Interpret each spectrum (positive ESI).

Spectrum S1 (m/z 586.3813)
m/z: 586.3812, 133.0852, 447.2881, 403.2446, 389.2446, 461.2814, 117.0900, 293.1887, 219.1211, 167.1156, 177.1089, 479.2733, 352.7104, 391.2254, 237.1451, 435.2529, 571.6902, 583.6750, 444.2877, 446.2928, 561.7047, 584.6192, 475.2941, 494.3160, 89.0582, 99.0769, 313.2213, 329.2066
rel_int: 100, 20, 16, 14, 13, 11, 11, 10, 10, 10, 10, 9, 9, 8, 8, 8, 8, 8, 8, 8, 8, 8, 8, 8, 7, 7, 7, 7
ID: Tentative composition C27H56NO12+. This spectrum alone may not be enough to confirm it. Elutes at 9.1 min.

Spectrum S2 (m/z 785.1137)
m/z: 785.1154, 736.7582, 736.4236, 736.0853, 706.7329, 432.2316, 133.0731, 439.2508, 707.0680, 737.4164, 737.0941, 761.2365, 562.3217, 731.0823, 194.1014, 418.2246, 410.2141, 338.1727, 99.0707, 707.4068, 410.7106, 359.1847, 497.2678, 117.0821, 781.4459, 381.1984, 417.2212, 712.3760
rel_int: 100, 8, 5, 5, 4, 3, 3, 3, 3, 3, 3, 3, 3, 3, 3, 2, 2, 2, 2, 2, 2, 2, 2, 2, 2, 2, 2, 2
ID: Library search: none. No formula scored well. Mass differences fit 3 H2O to 731.0823, C6H6 to 707.0680. Elutes at 10.3 min.

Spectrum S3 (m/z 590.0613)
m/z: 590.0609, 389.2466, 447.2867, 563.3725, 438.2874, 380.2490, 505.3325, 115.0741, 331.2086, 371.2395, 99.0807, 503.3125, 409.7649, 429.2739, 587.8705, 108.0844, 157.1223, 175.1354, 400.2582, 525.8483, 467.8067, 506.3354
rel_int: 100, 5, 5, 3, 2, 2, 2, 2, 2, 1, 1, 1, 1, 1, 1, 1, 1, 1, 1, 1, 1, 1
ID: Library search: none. No formula scored well. Fragments with one fitting formula: 157.1223 C9H17O2+, 99.0807 C6H11O+. Elutes at 10.0 min.

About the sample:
Organism or sample type: Mus musculus
MS platform: maXis
Method: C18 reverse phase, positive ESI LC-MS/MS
Material: feces
Time: day of treatment: d1
Treatment stage: Treatment
Treatment: pHMO in drinking water
